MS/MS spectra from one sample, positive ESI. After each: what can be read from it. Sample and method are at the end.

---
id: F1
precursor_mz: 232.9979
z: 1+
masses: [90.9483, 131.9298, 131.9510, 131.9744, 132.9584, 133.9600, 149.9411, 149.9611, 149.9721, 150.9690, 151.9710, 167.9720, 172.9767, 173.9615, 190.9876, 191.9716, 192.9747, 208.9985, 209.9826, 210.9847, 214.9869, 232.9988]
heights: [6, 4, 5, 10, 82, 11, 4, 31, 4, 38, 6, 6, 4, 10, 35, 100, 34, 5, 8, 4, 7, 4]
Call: Reads as inorganic or metal-containing ion. Estimated probability 0.80. Retention time: 4.3 min.

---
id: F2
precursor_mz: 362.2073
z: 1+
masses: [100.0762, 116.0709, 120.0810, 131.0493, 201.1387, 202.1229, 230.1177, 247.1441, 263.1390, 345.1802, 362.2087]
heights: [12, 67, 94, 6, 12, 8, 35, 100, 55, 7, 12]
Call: Tentatively Val-Phe-Pro, CC(C)C(N)C(=O)NC(Cc1ccccc1)C(=O)N1CCCC1C(=O)O or a related isomer (C19H27N3O4, [M+H]+). Class: Carboxylic acids and derivatives. Estimated probability 0.52. Retention time: 4.3 min.
Annotated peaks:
- m/z 362.2087 C19H28N3O4+ (precursor)
- m/z 345.1802 C19H25N2O4+ loss of NH3
- m/z 263.1390 C14H19N2O3+ loss of C5H9NO
- m/z 247.1441 C14H19N2O2+ loss of C5H9NO2
- m/z 230.1177 C14H16NO2+ loss of C5H12N2O2
- m/z 202.1229 C13H16NO+ loss of C6H12N2O3
- m/z 201.1387 C13H17N2+ loss of C6H11NO4
- m/z 131.0493 C9H7O+
- m/z 120.0810 C8H10N+
- m/z 116.0709 C5H10NO2+
- m/z 100.0762 C5H10NO+

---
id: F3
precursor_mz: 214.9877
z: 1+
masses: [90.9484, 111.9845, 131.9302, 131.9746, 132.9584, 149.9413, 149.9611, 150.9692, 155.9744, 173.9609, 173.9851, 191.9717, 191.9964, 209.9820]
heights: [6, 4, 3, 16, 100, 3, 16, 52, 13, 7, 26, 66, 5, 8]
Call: Reads as inorganic or metal-containing ion. Estimated probability 0.80. Retention time: 4.9 min.

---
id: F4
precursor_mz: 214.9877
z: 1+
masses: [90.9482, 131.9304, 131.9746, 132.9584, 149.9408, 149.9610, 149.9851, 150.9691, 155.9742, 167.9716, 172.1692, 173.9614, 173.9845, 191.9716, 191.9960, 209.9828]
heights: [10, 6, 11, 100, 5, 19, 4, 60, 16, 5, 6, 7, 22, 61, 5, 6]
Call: Reads as inorganic or metal-containing ion. Estimated probability 0.80. Retention time: 5.3 min.

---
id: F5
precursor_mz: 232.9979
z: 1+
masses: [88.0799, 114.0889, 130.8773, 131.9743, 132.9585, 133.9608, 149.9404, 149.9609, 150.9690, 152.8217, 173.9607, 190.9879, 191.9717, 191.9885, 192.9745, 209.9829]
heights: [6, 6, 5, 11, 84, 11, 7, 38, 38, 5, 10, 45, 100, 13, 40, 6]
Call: Reads as inorganic or metal-containing ion. Estimated probability 0.80. Retention time: 5.5 min.

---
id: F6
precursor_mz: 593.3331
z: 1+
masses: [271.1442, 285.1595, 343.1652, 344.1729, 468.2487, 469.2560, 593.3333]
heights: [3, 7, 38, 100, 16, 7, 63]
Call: Likely formula C33H44N4O6 ([M+H]+, ion C33H45N4O6+). Class: Tetrapyrroles and derivatives. Estimated probability 0.74. Retention time: 5.6 min.
Chance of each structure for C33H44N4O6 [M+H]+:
- CCC1=C(C)C(Cc2[nH]c(C=C3N=C(CC4NC(=O)C(C)C4CC)C(C)=C3CCC(=O)O)c(CCC(=O)O)c2C)NC1=O (in silico), p=0.16
- other, p=0.84
Annotated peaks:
- m/z 593.3333 C33H45N4O6+ (precursor)
- m/z 468.2487 C26H34N3O5+ loss of C7H11NO
- m/z 344.1729 C19H24N2O4+•
- m/z 343.1652 C19H23N2O4+
- m/z 285.1595 C17H21N2O2+

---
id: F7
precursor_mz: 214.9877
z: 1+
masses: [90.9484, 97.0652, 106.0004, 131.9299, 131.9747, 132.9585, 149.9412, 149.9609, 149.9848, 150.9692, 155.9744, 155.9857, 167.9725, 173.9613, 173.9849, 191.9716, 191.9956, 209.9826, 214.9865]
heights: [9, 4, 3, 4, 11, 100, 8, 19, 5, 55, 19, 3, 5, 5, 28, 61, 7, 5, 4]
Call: Reads as inorganic or metal-containing ion. Estimated probability 0.80. Retention time: 5.8 min.

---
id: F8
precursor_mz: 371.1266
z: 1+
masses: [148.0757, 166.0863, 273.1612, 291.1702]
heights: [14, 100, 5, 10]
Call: Losses from the precursor: SO3 to 291.1702. Formula candidates: C16H23N2O6S+ 0.70. If right, neutral C16H22N2O6S, [M+H]+. Assuming C16H23N2O6S+: fragment formulas: 291.1702 C16H23N2O3+, 273.1612 C16H21N2O2+, 166.0863 C9H12NO2+, 148.0757 C9H10NO+. Retention time: 6.1 min.

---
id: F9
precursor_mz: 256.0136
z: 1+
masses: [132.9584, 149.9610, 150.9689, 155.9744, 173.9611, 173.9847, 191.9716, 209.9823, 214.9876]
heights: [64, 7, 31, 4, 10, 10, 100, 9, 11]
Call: Reads as inorganic or metal-containing ion. Estimated probability 0.80. Retention time: 6.1 min.

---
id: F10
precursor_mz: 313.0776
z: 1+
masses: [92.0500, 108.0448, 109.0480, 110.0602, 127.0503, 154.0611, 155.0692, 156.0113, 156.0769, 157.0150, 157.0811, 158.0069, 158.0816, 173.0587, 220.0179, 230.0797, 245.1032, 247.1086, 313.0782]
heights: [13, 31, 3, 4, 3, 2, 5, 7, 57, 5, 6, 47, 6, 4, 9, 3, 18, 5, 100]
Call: Tentative composition C12H15N4O4S+. The selected precursor is its M+2 isotope peak. Estimated probability 0.53. Retention time: 6.2 min.

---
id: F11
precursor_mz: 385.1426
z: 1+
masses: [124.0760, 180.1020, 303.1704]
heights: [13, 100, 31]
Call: Formula candidates: C17H25N2O6S+ 0.74. If right, neutral C17H24N2O6S, [M+H]+. Assuming C17H25N2O6S+: main product ions: 303.1704 C17H23N2O3+, 180.1020 C10H14NO2+, 124.0760 C7H10NO+. Retention time: 6.3 min.

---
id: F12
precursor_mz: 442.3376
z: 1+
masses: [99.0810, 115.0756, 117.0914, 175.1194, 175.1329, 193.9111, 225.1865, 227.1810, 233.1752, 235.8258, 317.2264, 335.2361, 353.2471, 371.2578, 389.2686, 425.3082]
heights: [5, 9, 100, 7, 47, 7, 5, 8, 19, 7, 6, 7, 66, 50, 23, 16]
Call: Tentative composition C21H48NO8+. This spectrum alone may not be enough to confirm it. Estimated probability 0.62. Retention time: 6.4 min.
Chance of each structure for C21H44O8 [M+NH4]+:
- CCCCCCCOCCOCCOCCOCCOCCOCCOCCO, p=0.26
- CCC(C)CCCOCCOCCOCCOCCOCCOCCOCCO, p=0.03
- other, p=0.71
Annotated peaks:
- m/z 233.1752 C12H25O4+
- m/z 175.1329 C9H19O3+
- m/z 117.0914 C6H13O2+
- m/z 115.0756 C6H11O2+
- m/z 99.0810 C6H11O+

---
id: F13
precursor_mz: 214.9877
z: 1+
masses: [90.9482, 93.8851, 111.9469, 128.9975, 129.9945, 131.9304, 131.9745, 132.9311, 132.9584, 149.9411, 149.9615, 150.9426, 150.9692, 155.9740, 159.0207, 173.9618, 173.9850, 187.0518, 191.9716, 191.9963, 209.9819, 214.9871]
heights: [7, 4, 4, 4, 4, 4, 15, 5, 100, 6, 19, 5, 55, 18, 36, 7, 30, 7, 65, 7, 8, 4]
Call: Reads as inorganic or metal-containing ion. Estimated probability 0.80. Retention time: 6.5 min.

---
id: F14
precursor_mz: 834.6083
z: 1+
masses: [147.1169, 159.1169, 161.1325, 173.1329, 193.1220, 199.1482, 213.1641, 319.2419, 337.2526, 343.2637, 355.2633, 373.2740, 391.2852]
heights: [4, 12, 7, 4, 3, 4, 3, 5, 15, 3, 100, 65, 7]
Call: Tentative composition C48H84NO10+. Estimated probability 0.62. Retention time: 6.8 min.
Annotated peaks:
- m/z 391.2852 C24H39O4+
- m/z 373.2740 C24H37O3+
- m/z 355.2633 C24H35O2+
- m/z 337.2526 C24H33O+
- m/z 319.2419 C24H31+
- m/z 173.1329 C13H17+
- m/z 161.1325 C12H17+
- m/z 159.1169 C12H15+
- m/z 147.1169 C11H15+

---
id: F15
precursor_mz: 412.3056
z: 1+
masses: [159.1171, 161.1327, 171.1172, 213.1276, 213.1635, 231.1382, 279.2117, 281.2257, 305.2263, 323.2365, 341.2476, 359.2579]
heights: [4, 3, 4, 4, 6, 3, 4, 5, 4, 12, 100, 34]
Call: [M+NH4]+ of C23H38O5; best candidate, uncertain: Norcholic acid, CC(CC(=O)O)C1CCC2C3C(O)CC4CC(O)CCC4(C)C3CC(O)C12C. Class: Steroids and steroid derivatives. Estimated probability 0.53. Retention time: 6.9 min.
Chance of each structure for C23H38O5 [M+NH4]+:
- Norcholic acid, CC(CC(=O)O)C1CCC2C3C(O)CC4CC(O)CCC4(C)C3CC(O)C12C, p=0.53
- CC(CCC(=O)O)C1CCC2C1C(O)CC1C2C(O)CC2CC(O)CCC21C, p=0.08
- CC(CCC(=O)O)C1CCC2C3C(O)CC4CC(O)CCC4C3CC(O)C12C, p=0.05
- Noravicholic acid, CC(CC(=O)O)C1C(O)CC2C3C(O)CC4CC(O)CCC4(C)C3CCC21C, p=0.04
- CC(CCC(=O)O)C1C(O)CC2C1CCC1C2C(O)CC2CC(O)CCC21C, p=0.04
- other, p=0.26
Annotated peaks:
- m/z 359.2579 C23H35O3+ loss of 2 H2O + NH3
- m/z 341.2476 C23H33O2+ loss of H9NO3
- m/z 323.2365 C23H31O+ loss of H11NO4
- m/z 213.1635 C16H21+ loss of C7H21NO5

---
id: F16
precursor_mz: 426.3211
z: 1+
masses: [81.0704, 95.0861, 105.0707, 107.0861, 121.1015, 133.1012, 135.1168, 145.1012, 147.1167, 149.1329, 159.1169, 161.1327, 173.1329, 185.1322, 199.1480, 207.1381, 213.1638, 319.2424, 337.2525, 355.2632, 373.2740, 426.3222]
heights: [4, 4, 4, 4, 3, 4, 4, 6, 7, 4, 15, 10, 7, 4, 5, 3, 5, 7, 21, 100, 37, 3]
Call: Likely Muricholic acid, CC(CCC(=O)O)C1CCC2C3C(O)C(O)C4CC(O)CCC4(C)C3CCC12C (C24H40O5, [M+NH4]+). Class: Steroids and steroid derivatives. Estimated probability 0.73. Retention time: 6.9 min.
Chance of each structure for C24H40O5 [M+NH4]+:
- Muricholic acid, CC(CCC(=O)O)C1CCC2C3C(O)C(O)C4CC(O)CCC4(C)C3CCC12C, p=0.73
- CC(CCC(=O)O)C1CCC2C3C(O)CC4CC(O)CCC4(C)C3C(O)CC12C, p=0.05
- other, p=0.22
Annotated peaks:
- m/z 426.3222 C24H44NO5+ (precursor)
- m/z 373.2740 C24H37O3+ loss of 2 H2O + NH3
- m/z 355.2632 C24H35O2+ loss of H9NO3
- m/z 337.2525 C24H33O+ loss of H11NO4
- m/z 213.1638 C16H21+
- m/z 199.1480 C15H19+
- m/z 173.1329 C13H17+
- m/z 161.1327 C12H17+
- m/z 159.1169 C12H15+
- m/z 147.1167 C11H15+
- m/z 145.1012 C11H13+
- m/z 135.1168 C10H15+
- m/z 107.0861 C8H11+
- m/z 105.0707 C8H9+
- m/z 81.0704 C6H9+

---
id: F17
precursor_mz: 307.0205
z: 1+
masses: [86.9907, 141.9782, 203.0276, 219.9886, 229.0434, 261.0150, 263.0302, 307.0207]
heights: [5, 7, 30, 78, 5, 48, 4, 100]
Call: [M+H]+ of C13H10N2O3S2; best candidate, uncertain: O=C(O)C1CSC(c2csc(-c3ccccc3O)n2)=N1. Class: Carboxylic acids and derivatives. Estimated probability 0.55. Retention time: 7.0 min.
Chance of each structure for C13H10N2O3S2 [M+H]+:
- O=C(O)C1CSC(c2csc(-c3ccccc3O)n2)=N1, p=0.55
- C=COc1ccc2nc(C3=NC(C(=O)O)CS3)sc2c1, p=0.06
- O=C(O)C1CSC(C=Cc2nc3ccc(O)cc3s2)=N1, p=0.03
- other, p=0.36
Annotated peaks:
- m/z 307.0207 C13H11N2O3S2+ (precursor)
- m/z 263.0302 C12H11N2OS2+ loss of CO2
- m/z 261.0150 C12H9N2OS2+ loss of CH2O2
- m/z 229.0434 C12H9N2OS+ loss of CH2O2S
- m/z 219.9886 C10H6NOS2+ loss of C3H5NO2
- m/z 203.0276 C10H7N2OS+ loss of C3H4O2S
- m/z 141.9782 C5H4NS2+ loss of C8H7NO3
- m/z 86.9907 C3H3OS+

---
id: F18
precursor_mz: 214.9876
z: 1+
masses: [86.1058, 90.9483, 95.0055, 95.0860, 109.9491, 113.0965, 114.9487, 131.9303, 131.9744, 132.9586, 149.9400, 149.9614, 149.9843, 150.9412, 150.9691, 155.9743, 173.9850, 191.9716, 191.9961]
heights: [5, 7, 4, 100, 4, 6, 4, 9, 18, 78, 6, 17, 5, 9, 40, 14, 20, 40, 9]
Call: Reads as inorganic or metal-containing ion. Estimated probability 0.80. Retention time: 7.1 min.

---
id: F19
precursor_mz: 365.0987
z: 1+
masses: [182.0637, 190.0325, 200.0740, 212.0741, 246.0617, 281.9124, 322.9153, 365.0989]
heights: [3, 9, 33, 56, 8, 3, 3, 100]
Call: Tentative composition C17H21N2O3S2+. Estimated probability 0.80. Retention time: 7.3 min.
Annotated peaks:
- m/z 365.0989 C17H21N2O3S2+ (precursor)
- m/z 246.0617 C10H16NO2S2+ loss of C7H5NO
- m/z 212.0741 C10H14NO2S+ loss of C7H7NOS
- m/z 200.0740 C9H14NO2S+ loss of C8H7NOS
- m/z 190.0325 C10H8NOS+ loss of C7H13NO2S
- m/z 182.0637 C9H12NOS+ loss of C8H9NO2S

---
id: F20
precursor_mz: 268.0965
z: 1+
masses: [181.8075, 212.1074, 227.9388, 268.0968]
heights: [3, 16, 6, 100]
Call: Composition C16H14NO3+; not identified further. Estimated probability 0.98. Retention time: 7.5 min.
Chance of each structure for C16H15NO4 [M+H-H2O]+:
- Coumarin 343, O=C(O)c1cc2cc3c4c(c2oc1=O)CCCN4CCC3, p=0.30
- other, p=0.70
Annotated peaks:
- m/z 268.0968 C16H14NO3+ (precursor)
- m/z 212.1074 C14H14NO+ loss of C2O2

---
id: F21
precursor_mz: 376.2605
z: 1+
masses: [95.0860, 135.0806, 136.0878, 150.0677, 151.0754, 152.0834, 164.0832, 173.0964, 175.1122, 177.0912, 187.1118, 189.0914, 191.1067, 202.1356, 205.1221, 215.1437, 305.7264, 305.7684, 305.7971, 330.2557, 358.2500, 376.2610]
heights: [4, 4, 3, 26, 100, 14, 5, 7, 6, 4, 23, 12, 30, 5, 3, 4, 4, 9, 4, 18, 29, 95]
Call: Likely formula C21H33N3O3 ([M+H]+, ion C21H34N3O3+). Estimated probability 0.70. Retention time: 8.0 min.
Annotated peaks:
- m/z 376.2610 C21H34N3O3+ (precursor)
- m/z 358.2500 C21H32N3O2+ loss of H2O
- m/z 330.2557 C20H32N3O+ loss of CH2O2
- m/z 191.1067 C12H15O2+ loss of C9H19N3O
- m/z 189.0914 C12H13O2+ loss of C9H21N3O
- m/z 187.1118 C13H15O+ loss of C8H19N3O2
- m/z 175.1122 C12H15O+
- m/z 173.0964 C12H13O+
- m/z 152.0834 C9H12O2+•
- m/z 151.0754 C9H11O2+
- m/z 150.0677 C9H10O2+•
- m/z 95.0860 C7H11+

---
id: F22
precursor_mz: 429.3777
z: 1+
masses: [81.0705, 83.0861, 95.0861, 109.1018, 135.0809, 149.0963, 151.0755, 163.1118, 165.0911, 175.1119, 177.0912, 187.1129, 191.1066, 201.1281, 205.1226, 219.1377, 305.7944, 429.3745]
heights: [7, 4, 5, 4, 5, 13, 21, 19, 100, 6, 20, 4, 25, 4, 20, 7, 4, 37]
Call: Not annotated. Retention time: 8.3 min.

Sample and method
Sample origin: Mus musculus
MS platform: Q Exactive
Preparation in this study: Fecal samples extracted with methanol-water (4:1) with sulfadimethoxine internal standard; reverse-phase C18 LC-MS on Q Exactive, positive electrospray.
Extract: methanol-water (4:1)
Method: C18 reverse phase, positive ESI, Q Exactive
Material: feces
Health: healthy
Data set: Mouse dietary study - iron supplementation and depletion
Tags: Dietary study, iron, metals
